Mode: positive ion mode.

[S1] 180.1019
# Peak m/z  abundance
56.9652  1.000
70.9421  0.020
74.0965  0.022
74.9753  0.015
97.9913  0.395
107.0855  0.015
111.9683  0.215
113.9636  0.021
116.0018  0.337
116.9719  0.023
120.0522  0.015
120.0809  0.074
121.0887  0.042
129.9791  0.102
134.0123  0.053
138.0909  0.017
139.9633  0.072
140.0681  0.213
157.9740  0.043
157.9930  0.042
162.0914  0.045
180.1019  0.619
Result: The ion is C10H14NO2+. A better scan would help confirm this. Much of the strong signal is not assigned to this ion. RT = 241 s

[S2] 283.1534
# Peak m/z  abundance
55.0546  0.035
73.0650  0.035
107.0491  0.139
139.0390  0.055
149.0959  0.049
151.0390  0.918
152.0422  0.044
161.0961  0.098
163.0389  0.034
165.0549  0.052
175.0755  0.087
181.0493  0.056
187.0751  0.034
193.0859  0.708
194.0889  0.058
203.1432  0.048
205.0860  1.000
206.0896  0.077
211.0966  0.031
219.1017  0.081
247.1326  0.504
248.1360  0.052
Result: Likely formula C15H22O5 ([M+H]+, ion C15H23O5+). Estimated probability 0.88. RT = 234 s.
Assigned peaks: 107.0491 C7H7O+; 139.0390 C7H7O3+; 149.0959 C10H13O+; 151.0390 C8H7O3+; 161.0961 C11H13O+; 165.0549 C9H9O3+; 181.0493 C9H9O4+; 193.0859 C11H13O3+ (C4H10O2 lost); 203.1432 C14H19O+ (CH4O4 lost); 205.0860 C12H13O3+ (C3H10O2 lost); 219.1017 C13H15O3+ (C2H8O2 lost); 247.1326 C15H19O3+ (2 H2O lost)

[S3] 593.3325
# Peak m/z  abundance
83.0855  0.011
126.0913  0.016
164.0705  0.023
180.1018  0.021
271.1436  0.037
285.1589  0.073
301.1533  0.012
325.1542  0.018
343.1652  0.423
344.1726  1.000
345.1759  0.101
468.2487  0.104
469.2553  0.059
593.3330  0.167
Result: Likely formula C33H44N4O6 ([M+H]+, ion C33H45N4O6+). Class: Tetrapyrroles and derivatives. Estimated probability 0.74. RT = 231 s.
Structure candidates for C33H44N4O6 [M+H]+, most likely first: CCC1=C(C)C(Cc2[nH]c(C=C3N=C(CC4NC(=O)C(C)C4CC)C(C)=C3CCC(=O)O)c(CCC(=O)O)c2C)NC1=O (in silico) 16%; other 84%
Assigned peaks: 285.1589 C17H21N2O2+; 343.1652 C19H23N2O4+; 344.1726 C19H24N2O4+•; 468.2487 C26H34N3O5+; 593.3330 precursor

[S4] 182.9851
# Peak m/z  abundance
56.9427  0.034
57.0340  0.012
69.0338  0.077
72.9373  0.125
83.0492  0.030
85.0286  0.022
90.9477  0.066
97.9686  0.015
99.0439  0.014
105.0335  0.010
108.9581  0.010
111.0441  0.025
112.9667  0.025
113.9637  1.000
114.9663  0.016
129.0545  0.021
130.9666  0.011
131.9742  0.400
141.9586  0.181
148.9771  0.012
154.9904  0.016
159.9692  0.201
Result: Reads as inorganic or metal-containing ion. Estimated probability 0.80. RT = 228 s

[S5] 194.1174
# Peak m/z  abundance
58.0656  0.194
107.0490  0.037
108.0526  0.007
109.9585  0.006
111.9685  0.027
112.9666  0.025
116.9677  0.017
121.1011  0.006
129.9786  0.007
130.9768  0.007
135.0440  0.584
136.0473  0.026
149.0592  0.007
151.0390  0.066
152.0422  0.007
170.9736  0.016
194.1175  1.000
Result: [M]+ of C11H16NO2; best candidate, uncertain: (4-carboxyphenyl)methyl-trimethylazanium, C[N+](C)(C)Cc1ccc(C(=O)O)cc1. Estimated probability 0.57. RT = 235 s.
Structure candidates for C11H16NO2 [M]+, most likely first: (4-carboxyphenyl)methyl-trimethylazanium, C[N+](C)(C)Cc1ccc(C(=O)O)cc1 57%; (3-carboxyphenyl)methyl-trimethylazanium, C[N+](C)(C)Cc1cccc(C(=O)O)c1 6%; other 37%
Assigned peaks: 58.0656 C3H8N+; 107.0490 C7H7O+ (C4H9NO lost); 135.0440 C8H7O2+ (C3H9N lost); 194.1175 precursor

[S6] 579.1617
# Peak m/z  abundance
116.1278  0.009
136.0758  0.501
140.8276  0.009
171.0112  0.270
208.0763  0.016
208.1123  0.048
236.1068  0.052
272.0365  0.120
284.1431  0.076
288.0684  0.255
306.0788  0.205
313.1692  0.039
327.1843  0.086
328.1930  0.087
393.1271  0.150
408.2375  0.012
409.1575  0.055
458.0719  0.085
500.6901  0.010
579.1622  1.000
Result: The ion is C30H31N2O6S2+. Estimated probability 0.93. RT = 233 s.
Structure candidates for C30H31N2O6S2 [M]+, most likely first: CCNc1ccc(C(=C2C=CC(=[N+](CC)Cc3cccc(S(=O)(=O)O)c3)C=C2)c2ccccc2S(=O)(=O)O)cc1 30%; other 70%
Assigned peaks: 136.0758 C8H10NO+; 171.0112 C7H7O3S+; 208.1123 C15H14N+; 236.1068 C16H14NO+; 284.1431 C21H18N+; 288.0684 C15H14NO3S+; 306.0788 C15H16NO4S+; 313.1692 C22H21N2+; 327.1843 C23H23N2+; 328.1930 C23H24N2+•; 393.1271 C22H21N2O3S+; 409.1575 C23H25N2O3S+; 458.0719 C22H20NO6S2+; 579.1622 precursor

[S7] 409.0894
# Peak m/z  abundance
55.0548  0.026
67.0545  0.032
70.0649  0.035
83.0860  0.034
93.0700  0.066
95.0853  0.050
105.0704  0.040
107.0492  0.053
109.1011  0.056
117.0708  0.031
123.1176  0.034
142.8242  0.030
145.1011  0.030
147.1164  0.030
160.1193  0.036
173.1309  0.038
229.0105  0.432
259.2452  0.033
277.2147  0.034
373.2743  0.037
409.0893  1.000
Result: Tentative composition C20H18NaO8+. Estimated probability 0.76. RT = 237 s.
Structure candidates for C20H18O8 [M+Na]+, most likely first: Cleomiscosin A, COc1cc(C2Oc3c(OC)cc4ccc(=O)oc4c3OC2CO)ccc1O 13%; Cc1ccccc1OOCC(O)COc1cccc2oc(C(=O)O)cc(=O)c12 6%; Cleomiscosin B, COc1cc(C2Oc3c(c(OC)cc4ccc(=O)oc34)OC2CO)ccc1O 6%; other 75%
Assigned peaks: 55.0548 C4H7+; 67.0545 C5H7+; 83.0860 C6H11+; 93.0700 C7H9+; 95.0853 C7H11+; 105.0704 C8H9+; 107.0492 C7H7O+; 109.1011 C8H13+; 117.0708 C9H9+; 145.1011 C11H13+; 229.0105 C10H6NaO5+; 409.0893 precursor

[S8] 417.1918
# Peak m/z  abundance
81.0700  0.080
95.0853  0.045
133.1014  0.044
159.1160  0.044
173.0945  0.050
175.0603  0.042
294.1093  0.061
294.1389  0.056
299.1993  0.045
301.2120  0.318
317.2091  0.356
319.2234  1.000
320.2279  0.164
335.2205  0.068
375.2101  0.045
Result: Tentative composition C18H34NaO7S+. Estimated probability 0.66. RT = 227 s.
Structure candidates for C18H34O7S [M+Na]+, most likely first: 8-(3-octyloxiran-2-yl)-8-sulfooctaneperoxoic acid, CCCCCCCCC1OC1C(CCCCCCC(=O)OO)S(=O)(=O)O 8%; 9-(3-heptyloxiran-2-yl)-9-sulfononaneperoxoic acid, CCCCCCCC1OC1C(CCCCCCCC(=O)OO)S(=O)(=O)O 7%; 10-hydroxy-11-(3-pentyloxiran-2-yl)-9-sulfoundecanoic acid, CCCCCC1OC1CC(O)C(CCCCCCCC(=O)O)S(=O)(=O)O 6%; other 79%
Assigned peaks: 81.0700 C6H9+; 95.0853 C7H11+; 133.1014 C10H13+; 159.1160 C12H15+; 175.0603 C7H11O5+; 319.2234 C18H32NaO3+ (H2O4S lost); 335.2205 C18H32NaO4+ (H2O3S lost)

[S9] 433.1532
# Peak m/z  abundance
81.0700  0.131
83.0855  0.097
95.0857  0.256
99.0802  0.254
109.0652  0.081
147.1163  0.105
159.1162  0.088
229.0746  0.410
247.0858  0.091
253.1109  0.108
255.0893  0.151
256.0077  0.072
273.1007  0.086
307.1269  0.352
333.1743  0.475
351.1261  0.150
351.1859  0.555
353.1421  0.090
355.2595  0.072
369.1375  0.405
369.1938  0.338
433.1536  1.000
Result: Mass differences fit CH2O2 + H2O to 369.1375. Fragments with one fitting formula: 159.1162 C12H15+, 147.1163 C11H15+, 109.0652 C7H9O+, 99.0802 C6H11O+, 95.0857 C7H11+, 83.0855 C6H11+, 81.0700 C6H9+. RT = 231 s

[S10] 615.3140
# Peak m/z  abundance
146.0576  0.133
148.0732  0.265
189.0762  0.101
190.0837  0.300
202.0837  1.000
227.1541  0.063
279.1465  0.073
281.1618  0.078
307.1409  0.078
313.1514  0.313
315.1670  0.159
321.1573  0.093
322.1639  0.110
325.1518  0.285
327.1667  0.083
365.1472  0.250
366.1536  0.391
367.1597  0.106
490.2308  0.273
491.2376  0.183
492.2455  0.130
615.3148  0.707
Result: [M+Na]+ of C33H44N4O6; best candidate, uncertain: Urobilinogen, CCC1=C(C)C(Cc2[nH]c(Cc3[nH]c(CC4NC(=O)C(C)=C4CC)c(C)c3CCC(=O)O)c(CCC(=O)O)c2C)NC1=O. Estimated probability 0.64. RT = 232 s.
Structure candidates for C33H44N4O6 [M+Na]+, most likely first: Urobilinogen, CCC1=C(C)C(Cc2[nH]c(Cc3[nH]c(CC4NC(=O)C(C)=C4CC)c(C)c3CCC(=O)O)c(CCC(=O)O)c2C)NC1=O 64%; CCC1=C(C)C(Cc2[nH]c(Cc3[nH]c(CC4NC(=O)C(CC)=C4C)c(C)c3CCC(=O)O)c(CCC(=O)O)c2C)NC1=O 4%; other 32%
Assigned peaks: 146.0576 C7H9NNaO+; 148.0732 C7H11NNaO+; 190.0837 C9H13NNaO2+; 202.0837 C10H13NNaO2+; 227.1541 C15H19N2+; 279.1465 C16H20N2NaO+; 321.1573 C18H22N2NaO2+; 322.1639 C17H24NO5+; 365.1472 C19H22N2NaO4+; 490.2308 C26H33N3NaO5+; 491.2376 C26H34N3NaO5+•; 492.2455 C26H35N3NaO5+; 615.3148 precursor

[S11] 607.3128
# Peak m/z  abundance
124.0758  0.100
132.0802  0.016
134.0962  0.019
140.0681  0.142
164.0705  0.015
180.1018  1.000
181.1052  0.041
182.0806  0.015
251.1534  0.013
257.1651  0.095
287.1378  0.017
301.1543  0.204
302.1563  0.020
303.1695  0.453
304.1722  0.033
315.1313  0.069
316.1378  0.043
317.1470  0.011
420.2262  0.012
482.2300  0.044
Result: Likely formula C33H42N4O7 ([M+H]+, ion C33H43N4O7+). Estimated probability 0.71. RT = 237 s.
Assigned peaks: 124.0758 C7H10NO+; 180.1018 C10H14NO2+; 257.1651 C16H21N2O+; 301.1543 C17H21N2O3+; 303.1695 C17H23N2O3+

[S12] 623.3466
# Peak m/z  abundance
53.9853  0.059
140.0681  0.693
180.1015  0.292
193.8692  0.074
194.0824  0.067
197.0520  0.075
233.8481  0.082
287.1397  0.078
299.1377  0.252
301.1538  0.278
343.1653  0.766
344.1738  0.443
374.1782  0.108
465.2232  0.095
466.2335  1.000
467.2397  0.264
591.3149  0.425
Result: Tentative composition C34H47N4O7+. A better scan would help confirm this. Estimated probability 0.70. RT = 228 s.
Assigned peaks: 180.1015 C10H14NO2+; 287.1397 C16H19N2O3+; 301.1538 C17H21N2O3+; 343.1653 C19H23N2O4+; 344.1738 C19H24N2O4+•; 374.1782 C15H26N4O7+•; 466.2335 C26H32N3O5+

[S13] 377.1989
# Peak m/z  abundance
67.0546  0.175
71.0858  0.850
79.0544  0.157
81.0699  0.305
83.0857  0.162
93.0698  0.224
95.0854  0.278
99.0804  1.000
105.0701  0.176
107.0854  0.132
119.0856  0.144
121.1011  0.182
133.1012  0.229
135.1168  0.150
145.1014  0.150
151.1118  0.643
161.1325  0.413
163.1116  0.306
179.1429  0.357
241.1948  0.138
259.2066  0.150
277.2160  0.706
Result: Fragments with one fitting formula: 163.1116 C11H15O+, 161.1325 C12H17+, 151.1118 C10H15O+, 145.1014 C11H13+, 135.1168 C10H15+, 133.1012 C10H13+, 121.1011 C9H13+, 119.0856 C9H11+, 107.0854 C8H11+, 105.0701 C8H9+, 99.0804 C6H11O+, 95.0854 C7H11+, 93.0698 C7H9+, 83.0857 C6H11+, 81.0699 C6H9+, 79.0544 C6H7+, 71.0858 C5H11+, 67.0546 C5H7+. Tentative formulas, best first: C20H30N2O3P+ 0.15. RT = 232 s

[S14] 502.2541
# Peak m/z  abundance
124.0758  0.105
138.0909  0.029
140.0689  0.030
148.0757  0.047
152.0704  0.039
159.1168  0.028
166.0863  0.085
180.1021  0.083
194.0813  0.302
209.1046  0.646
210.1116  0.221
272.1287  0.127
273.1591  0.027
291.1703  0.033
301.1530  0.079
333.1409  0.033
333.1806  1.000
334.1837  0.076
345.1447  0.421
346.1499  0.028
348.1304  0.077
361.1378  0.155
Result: Tentative composition C26H36N3O7+. Another ion of the same compound would help confirm this. Estimated probability 0.52. RT = 228 s.
Assigned peaks: 124.0758 C7H10NO+; 148.0757 C9H10NO+; 166.0863 C9H12NO2+; 180.1021 C10H14NO2+; 194.0813 C10H12NO3+; 209.1046 C11H15NO3+•; 210.1116 C11H16NO3+; 272.1287 C16H18NO3+; 333.1806 C18H25N2O4+; 345.1447 C18H21N2O5+

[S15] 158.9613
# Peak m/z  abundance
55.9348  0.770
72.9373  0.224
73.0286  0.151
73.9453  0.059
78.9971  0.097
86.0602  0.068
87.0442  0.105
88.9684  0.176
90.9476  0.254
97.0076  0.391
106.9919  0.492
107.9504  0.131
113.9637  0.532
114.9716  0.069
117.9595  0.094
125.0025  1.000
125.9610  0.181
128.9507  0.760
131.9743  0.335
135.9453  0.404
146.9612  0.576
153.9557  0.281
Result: Reads as inorganic or metal-containing ion. Estimated probability 0.80. RT = 228 s

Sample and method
Organism: Mus musculus
MS platform: Q Exactive
Preparation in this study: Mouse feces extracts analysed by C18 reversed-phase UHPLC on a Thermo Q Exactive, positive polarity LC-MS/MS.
Material: feces
Genotype: Fpr1 knockout
Medium: high-fat diet
Study: SEED - Fpr1
Tags: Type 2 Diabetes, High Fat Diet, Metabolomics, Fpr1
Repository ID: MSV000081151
